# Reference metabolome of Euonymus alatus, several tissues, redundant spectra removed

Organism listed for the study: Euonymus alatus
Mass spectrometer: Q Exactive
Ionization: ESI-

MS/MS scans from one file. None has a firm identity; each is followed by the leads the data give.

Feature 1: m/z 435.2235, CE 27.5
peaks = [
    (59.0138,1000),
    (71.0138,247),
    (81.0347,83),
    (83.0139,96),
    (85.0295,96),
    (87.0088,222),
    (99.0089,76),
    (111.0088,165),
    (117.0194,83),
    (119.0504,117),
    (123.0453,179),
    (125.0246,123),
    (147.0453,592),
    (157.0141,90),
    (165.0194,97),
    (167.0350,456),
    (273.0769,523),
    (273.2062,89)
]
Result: Tentative composition C20H35O10-.
Annotated peaks: 167.0350: C8H7O4-; 165.0194: C8H5O4-; 157.0141: C6H5O5-; 147.0453: C9H7O2-; 125.0246: C6H5O3-; 123.0453: C7H7O2-; 119.0504: C8H7O-; 117.0194: C4H5O4-; 111.0088: C5H3O3-; 99.0089: C4H3O3-; 87.0088: C3H3O3-; 85.0295: C4H5O2-; 83.0139: C4H3O2-; 81.0347: C5H5O-; 71.0138: C3H3O2-; 59.0138: C2H3O2-

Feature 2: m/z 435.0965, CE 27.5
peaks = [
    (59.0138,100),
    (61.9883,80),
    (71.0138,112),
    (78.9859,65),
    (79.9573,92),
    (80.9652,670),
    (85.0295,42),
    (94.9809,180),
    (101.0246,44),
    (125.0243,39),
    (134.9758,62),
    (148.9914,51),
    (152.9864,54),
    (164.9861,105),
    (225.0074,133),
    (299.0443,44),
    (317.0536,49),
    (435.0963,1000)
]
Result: Tentative formulas, best first: C17H23O11S- (89% of fragment height). Assuming C17H23O11S-: fragment formulas: 317.0536 C12H13O10-, 299.0443 C9H15O9S-, 225.0074 C6H9O7S-, 164.9861 C4H5O5S-, 152.9864 C3H5O5S-, 148.9914 C4H5O4S-, 134.9758 C3H3O4S-, 125.0243 C6H5O3-, 101.0246 C4H5O3-, 94.9809 CH3O3S-, 85.0295 C4H5O2-, 80.9652 HO3S-, 78.9859 CH3O2S-, 71.0138 C3H3O2-, 59.0138 C2H3O2-. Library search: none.

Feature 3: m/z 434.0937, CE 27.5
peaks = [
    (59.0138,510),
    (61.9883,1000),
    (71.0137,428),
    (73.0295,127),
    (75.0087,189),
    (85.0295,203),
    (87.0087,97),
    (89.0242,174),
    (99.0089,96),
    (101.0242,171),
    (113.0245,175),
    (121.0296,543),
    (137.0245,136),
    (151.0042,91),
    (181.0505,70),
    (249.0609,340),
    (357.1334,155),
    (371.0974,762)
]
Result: Tentative composition C16H20NO13-.
Annotated peaks: 181.0505: C9H9O4-; 137.0245: C7H5O3-; 121.0296: C7H5O2-; 113.0245: C5H5O3-; 101.0242: C4H5O3-; 99.0089: C4H3O3-; 89.0242: C3H5O3-; 87.0087: C3H3O3-; 85.0295: C4H5O2-; 75.0087: C2H3O3-; 73.0295: C3H5O2-; 71.0137: C3H3O2-; 59.0138: C2H3O2-

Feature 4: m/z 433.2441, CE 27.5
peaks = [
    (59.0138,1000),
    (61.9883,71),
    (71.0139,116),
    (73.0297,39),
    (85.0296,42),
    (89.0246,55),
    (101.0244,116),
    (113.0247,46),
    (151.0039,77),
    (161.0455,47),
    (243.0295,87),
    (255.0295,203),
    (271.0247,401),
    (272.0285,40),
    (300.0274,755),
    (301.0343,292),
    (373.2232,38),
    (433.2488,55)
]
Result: Tentative composition C21H37O9-. Much of the strong signal is not assigned to this ion.

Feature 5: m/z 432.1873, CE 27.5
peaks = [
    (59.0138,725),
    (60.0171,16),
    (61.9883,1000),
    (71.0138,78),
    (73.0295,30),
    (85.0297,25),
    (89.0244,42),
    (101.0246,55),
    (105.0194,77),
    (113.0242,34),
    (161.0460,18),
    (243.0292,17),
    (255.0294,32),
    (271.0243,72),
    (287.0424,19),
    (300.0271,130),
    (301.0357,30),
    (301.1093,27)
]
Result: Tentative composition C19H30NO10-.
Annotated peaks: 105.0194: C3H5O4-; 101.0246: C4H5O3-; 89.0244: C3H5O3-; 71.0138: C3H3O2-; 59.0138: C2H3O2-

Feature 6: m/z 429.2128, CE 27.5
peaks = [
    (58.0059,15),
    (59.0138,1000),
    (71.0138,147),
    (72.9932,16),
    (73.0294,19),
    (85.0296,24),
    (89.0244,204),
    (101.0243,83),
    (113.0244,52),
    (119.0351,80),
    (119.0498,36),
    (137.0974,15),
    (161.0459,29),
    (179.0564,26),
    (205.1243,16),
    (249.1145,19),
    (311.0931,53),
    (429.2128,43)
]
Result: Ion C21H33O9-, likely [M-H]- of C21H34O9; structure open.
Annotated peaks: 429.2128: C21H33O9- precursor; 119.0351: C4H7O4-; 113.0244: C5H5O3-; 101.0243: C4H5O3-; 89.0244: C3H5O3-; 71.0138: C3H3O2-; 59.0138: C2H3O2-

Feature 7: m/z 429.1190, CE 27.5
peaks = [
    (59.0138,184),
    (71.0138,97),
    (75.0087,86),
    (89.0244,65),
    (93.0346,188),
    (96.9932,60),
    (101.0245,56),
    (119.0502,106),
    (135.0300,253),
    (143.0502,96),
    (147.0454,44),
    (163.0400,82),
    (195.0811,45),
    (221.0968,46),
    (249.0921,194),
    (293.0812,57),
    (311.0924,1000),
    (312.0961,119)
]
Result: Ion C22H21O9-, likely [M-H]- of C22H22O9; structure open.
Annotated peaks: 311.0924: C18H15O5-; 249.0921: C17H13O2-; 195.0811: C14H11O-; 163.0400: C9H7O3-; 147.0454: C9H7O2-; 143.0502: C10H7O-; 135.0300: C4H7O5-; 119.0502: C8H7O-; 101.0245: C4H5O3-; 96.9932: C4HO3-; 93.0346: C6H5O-; 89.0244: C3H5O3-; 75.0087: C2H3O3-; 71.0138: C3H3O2-; 59.0138: C2H3O2-

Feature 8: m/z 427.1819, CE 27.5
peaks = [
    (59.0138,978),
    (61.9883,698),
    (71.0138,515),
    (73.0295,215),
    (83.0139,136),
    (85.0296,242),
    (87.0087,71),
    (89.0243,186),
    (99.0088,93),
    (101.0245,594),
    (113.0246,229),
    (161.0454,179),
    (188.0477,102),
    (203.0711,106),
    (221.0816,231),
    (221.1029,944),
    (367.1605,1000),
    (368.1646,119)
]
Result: Composition C17H31O12-; not identified further. Likely class: Organooxygen compounds.
Annotated peaks: 221.1029: C9H17O6-; 221.0816: C12H13O4-; 203.0711: C12H11O3-; 188.0477: C11H8O3-•; 161.0454: C6H9O5-; 113.0246: C5H5O3-; 101.0245: C4H5O3-; 99.0088: C4H3O3-; 89.0243: C3H5O3-; 87.0087: C3H3O3-; 85.0296: C4H5O2-; 83.0139: C4H3O2-; 73.0295: C3H5O2-; 71.0138: C3H3O2-; 59.0138: C2H3O2-

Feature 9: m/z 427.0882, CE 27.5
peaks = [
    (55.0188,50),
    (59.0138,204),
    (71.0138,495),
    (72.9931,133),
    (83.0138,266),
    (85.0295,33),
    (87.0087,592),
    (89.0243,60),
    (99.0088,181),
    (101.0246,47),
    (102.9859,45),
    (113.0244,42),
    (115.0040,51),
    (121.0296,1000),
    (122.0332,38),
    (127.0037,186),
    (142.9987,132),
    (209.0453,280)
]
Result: Tentative composition C18H19O12-.
Annotated peaks: 209.0453: C10H9O5-; 142.9987: C5H3O5-; 127.0037: C5H3O4-; 121.0296: C7H5O2-; 115.0040: C4H3O4-; 113.0244: C5H5O3-; 101.0246: C4H5O3-; 99.0088: C4H3O3-; 89.0243: C3H5O3-; 87.0087: C3H3O3-; 83.0138: C4H3O2-; 72.9931: C2HO3-; 71.0138: C3H3O2-; 59.0138: C2H3O2-; 55.0188: C3H3O-

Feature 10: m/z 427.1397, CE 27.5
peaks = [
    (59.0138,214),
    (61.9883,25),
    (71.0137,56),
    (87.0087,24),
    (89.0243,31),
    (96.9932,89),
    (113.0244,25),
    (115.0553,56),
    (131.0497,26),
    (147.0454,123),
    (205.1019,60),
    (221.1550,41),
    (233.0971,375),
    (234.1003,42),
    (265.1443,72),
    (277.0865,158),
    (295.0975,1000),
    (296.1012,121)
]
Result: Tentative composition C23H23O8-.
Annotated peaks: 295.0975: C18H15O4-; 233.0971: C17H13O-; 205.1019: C16H13-; 147.0454: C9H7O2-; 115.0553: C9H7-; 96.9932: C4HO3-; 71.0137: C3H3O2-; 59.0138: C2H3O2-

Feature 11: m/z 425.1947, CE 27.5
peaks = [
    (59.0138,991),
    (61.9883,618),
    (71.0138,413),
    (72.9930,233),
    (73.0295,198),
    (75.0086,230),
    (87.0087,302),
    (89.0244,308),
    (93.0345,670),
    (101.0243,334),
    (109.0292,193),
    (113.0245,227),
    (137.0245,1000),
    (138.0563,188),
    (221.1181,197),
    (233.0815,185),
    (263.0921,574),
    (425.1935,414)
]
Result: Tentative composition C21H25N6O4-.
Annotated peaks: 425.1935: C21H25N6O4- precursor; 263.0921: C12H13N3O4-•; 233.0815: C11H11N3O3-•; 221.1181: C13H17O3-; 138.0563: C7H8NO2-; 137.0245: C7H5O3-; 113.0245: C5H5O3-; 109.0292: C6H5O2-; 101.0243: C4H5O3-; 93.0345: C6H5O-; 89.0244: C3H5O3-; 87.0087: C3H3O3-; 75.0086: C2H3O3-; 73.0295: C3H5O2-; 72.9930: C2HO3-; 71.0138: C3H3O2-; 59.0138: C2H3O2-

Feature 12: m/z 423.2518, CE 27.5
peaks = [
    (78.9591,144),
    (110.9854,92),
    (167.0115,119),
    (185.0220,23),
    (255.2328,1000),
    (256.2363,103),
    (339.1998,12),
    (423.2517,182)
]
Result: [M-H]- of C20H41O7P; a weak lead is CCCCCCCCCCCCCCCC(=O)OCC(O)COP(=O)(O)OC or something close to it. Likely class: Glycerophospholipids.
Annotated peaks: 423.2517: C20H40O7P- precursor; 255.2328: C16H31O2-; 167.0115: C4H8O5P-; 110.9854: CH4O4P-; 78.9591: O3P-
Ranked candidates for C20H41O7P [M-H]-: CCCCCCCCCCCCCCCC(=O)OCC(O)COP(=O)(O)OC, p=0.56; CCCCCCCCCCCCCCCC(=O)OC(CO)COP(=O)(O)OC (in silico), p=0.04; (2-methoxy-3-phosphonooxypropyl) hexadecanoate, CCCCCCCCCCCCCCCC(=O)OCC(COP(=O)(O)O)OC, p=0.04; not listed, p=0.36

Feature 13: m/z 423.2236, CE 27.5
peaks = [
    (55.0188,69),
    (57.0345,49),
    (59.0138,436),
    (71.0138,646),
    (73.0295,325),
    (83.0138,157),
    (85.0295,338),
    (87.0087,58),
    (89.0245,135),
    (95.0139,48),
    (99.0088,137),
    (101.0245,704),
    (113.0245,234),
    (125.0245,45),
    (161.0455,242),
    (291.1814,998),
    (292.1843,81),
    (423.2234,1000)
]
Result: [M-H]- of C19H36O10; a weak lead is CCCCCCCCOC1OC(COC2OCC(O)C(O)C2O)C(O)C(O)C1O or something close to it. Likely class: Fatty Acyls.
Annotated peaks: 423.2234: C19H35O10- precursor; 291.1814: C14H27O6-; 161.0455: C6H9O5-; 125.0245: C6H5O3-; 113.0245: C5H5O3-; 101.0245: C4H5O3-; 99.0088: C4H3O3-; 95.0139: C5H3O2-; 89.0245: C3H5O3-; 87.0087: C3H3O3-; 85.0295: C4H5O2-; 83.0138: C4H3O2-; 73.0295: C3H5O2-; 71.0138: C3H3O2-; 59.0138: C2H3O2-; 57.0345: C3H5O-; 55.0188: C3H3O-

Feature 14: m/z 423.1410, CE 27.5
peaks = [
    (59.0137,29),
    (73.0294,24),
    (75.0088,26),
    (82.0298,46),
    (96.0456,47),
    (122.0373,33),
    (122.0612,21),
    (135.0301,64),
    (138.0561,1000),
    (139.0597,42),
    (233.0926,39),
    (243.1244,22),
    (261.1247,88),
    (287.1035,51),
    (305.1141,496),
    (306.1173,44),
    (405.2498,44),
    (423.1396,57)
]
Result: Tentative formulas, best first: C19H23N2O9- (84% of fragment height). The first would be C19H24N2O9 as [M-H]-. Assuming C19H23N2O9-: peaks explained: 305.1141 C15H17N2O5-, 287.1035 C15H15N2O4-, 261.1247 C14H17N2O3-, 138.0561 C7H8NO2-, 135.0301 C4H7O5-, 96.0456 C5H6NO-, 82.0298 C4H4NO-. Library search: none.

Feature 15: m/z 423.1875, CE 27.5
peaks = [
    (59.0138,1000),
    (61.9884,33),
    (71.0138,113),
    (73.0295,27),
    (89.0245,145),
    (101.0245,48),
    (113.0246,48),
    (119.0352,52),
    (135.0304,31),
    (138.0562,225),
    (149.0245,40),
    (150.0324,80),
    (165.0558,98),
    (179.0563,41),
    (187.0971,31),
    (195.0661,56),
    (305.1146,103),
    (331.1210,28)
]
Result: Tentative composition C18H31O11-.
Annotated peaks: 195.0661: C10H11O4-; 179.0563: C6H11O6-; 165.0558: C9H9O3-; 149.0245: C8H5O3-; 119.0352: C4H7O4-; 113.0246: C5H5O3-; 101.0245: C4H5O3-; 89.0245: C3H5O3-; 71.0138: C3H3O2-; 59.0138: C2H3O2-

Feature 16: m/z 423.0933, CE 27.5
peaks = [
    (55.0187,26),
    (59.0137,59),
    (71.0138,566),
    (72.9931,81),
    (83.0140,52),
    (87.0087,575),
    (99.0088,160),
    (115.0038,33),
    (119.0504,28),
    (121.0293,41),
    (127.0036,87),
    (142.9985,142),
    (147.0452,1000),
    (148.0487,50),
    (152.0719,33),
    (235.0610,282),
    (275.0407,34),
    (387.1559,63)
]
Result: Ion C19H19O11-, likely [M-H]- of C19H20O11; structure open.
Annotated peaks: 235.0610: C12H11O5-; 147.0452: C9H7O2-; 142.9985: C5H3O5-; 127.0036: C5H3O4-; 121.0293: C7H5O2-; 99.0088: C4H3O3-; 87.0087: C3H3O3-; 83.0140: C4H3O2-; 72.9931: C2HO3-; 71.0138: C3H3O2-; 59.0137: C2H3O2-

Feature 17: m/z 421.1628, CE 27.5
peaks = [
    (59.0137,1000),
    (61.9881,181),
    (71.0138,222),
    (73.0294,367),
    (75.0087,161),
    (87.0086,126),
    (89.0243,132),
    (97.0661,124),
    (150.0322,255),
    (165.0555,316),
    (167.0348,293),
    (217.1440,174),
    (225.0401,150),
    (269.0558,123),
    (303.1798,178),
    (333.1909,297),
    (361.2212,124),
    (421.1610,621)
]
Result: By mass alone: 97.0661 C6H9O-, 89.0243 C3H5O3-, 87.0086 C3H3O3-, 75.0087 C2H3O3-, 73.0294 C3H5O2-, 71.0138 C3H3O2-, 59.0137 C2H3O2-. Formula: undetermined. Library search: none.

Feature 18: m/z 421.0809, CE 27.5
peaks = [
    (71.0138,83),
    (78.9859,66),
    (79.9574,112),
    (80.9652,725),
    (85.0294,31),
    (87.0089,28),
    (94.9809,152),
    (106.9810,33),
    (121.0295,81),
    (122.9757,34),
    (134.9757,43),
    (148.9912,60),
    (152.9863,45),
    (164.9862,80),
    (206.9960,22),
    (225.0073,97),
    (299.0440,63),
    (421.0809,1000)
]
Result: Ion C16H21O11S-, likely [M-H]- of C16H22O11S; structure open.
Annotated peaks: 421.0809: C16H21O11S- precursor; 299.0440: C9H15O9S-; 225.0073: C6H9O7S-; 164.9862: C4H5O5S-; 152.9863: C3H5O5S-; 148.9912: C4H5O4S-; 134.9757: C3H3O4S-; 122.9757: C2H3O4S-; 121.0295: C7H5O2-; 106.9810: C2H3O3S-; 94.9809: CH3O3S-; 85.0294: C4H5O2-; 80.9652: HO3S-; 78.9859: CH3O2S-; 71.0138: C3H3O2-

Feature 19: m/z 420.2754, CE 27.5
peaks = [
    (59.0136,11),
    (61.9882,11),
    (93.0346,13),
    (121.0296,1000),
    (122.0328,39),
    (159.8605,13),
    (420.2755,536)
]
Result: Tentative composition C24H38NO5-.
Annotated peaks: 420.2755: C24H38NO5- precursor; 121.0296: C7H5O2-

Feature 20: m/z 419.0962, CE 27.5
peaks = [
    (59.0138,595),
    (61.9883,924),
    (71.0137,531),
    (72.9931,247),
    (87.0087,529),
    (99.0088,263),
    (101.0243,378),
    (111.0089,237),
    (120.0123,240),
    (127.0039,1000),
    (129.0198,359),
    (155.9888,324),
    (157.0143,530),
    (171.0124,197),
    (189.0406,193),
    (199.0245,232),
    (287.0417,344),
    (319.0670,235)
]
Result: By mass alone: 129.0198 C5H5O4-, 127.0039 C5H3O4-, 111.0089 C5H3O3-, 101.0243 C4H5O3-, 99.0088 C4H3O3-, 87.0087 C3H3O3-, 72.9931 C2HO3-, 71.0137 C3H3O2-, 59.0138 C2H3O2-. Formula: undetermined. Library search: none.

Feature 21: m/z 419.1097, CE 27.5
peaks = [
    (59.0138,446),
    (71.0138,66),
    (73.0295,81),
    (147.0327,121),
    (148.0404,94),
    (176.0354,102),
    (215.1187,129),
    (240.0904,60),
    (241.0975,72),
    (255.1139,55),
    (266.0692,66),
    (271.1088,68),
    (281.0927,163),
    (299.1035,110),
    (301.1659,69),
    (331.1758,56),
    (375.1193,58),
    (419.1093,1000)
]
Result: Ion C19H19N2O9-, likely [M-H]- of C19H20N2O9; structure open.
Annotated peaks: 419.1093: C19H19N2O9- precursor; 299.1035: C16H15N2O4-; 271.1088: C15H15N2O3-; 255.1139: C15H15N2O2-; 240.0904: C14H12N2O2-•; 215.1187: C13H15N2O-; 176.0354: C9H6NO3-; 148.0404: C8H6NO2-; 147.0327: C8H5NO2-•; 73.0295: C3H5O2-; 71.0138: C3H3O2-; 59.0138: C2H3O2-

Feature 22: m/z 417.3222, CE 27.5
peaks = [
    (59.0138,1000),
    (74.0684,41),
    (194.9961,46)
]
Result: Ion C23H45O6-, likely [M-H]- of C23H46O6; structure open.
Annotated peaks: 59.0138: C2H3O2-

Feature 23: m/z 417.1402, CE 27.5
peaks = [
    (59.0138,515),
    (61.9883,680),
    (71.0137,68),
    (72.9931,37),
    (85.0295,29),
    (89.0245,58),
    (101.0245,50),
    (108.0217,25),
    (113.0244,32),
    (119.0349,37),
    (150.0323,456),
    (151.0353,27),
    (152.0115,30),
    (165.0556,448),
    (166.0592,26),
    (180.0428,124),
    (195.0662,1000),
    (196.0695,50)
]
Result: Tentative composition C18H25O11-.
Annotated peaks: 195.0662: C10H11O4-; 180.0428: C9H8O4-•; 165.0556: C9H9O3-; 150.0323: C8H6O3-•; 101.0245: C4H5O3-; 89.0245: C3H5O3-; 71.0137: C3H3O2-; 59.0138: C2H3O2-

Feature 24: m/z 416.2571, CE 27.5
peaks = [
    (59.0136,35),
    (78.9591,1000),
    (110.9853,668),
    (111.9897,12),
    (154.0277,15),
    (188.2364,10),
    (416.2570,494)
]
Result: Tentative formulas, best first: C21H39NO5P- (91% of fragment height). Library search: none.

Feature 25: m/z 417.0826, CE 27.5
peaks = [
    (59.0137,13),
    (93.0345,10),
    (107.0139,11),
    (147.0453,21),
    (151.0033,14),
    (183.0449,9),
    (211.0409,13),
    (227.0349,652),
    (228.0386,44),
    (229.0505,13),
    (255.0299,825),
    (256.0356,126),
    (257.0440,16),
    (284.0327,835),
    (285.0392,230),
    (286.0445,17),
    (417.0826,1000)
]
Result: Likely Juglanin, O=c1c(OC2OC(CO)C(O)C2O)c(-c2ccc(O)cc2)oc2cc(O)cc(O)c12 or a close isomer (C20H18O10, [M-H]-). Likely class: Flavonoids.
Annotated peaks: 417.0826: C20H17O10- precursor; 284.0327: C15H8O6-•; 227.0349: C13H7O4-
Ranked candidates for C20H18O10 [M-H]-: Juglanin, O=c1c(OC2OC(CO)C(O)C2O)c(-c2ccc(O)cc2)oc2cc(O)cc(O)c12, p=0.20; Kaempferol-3-O-arabinoside, O=c1c(OC2OCC(O)C(O)C2O)c(-c2ccc(O)cc2)oc2cc(O)cc(O)c12, p=0.14; not listed, p=0.66
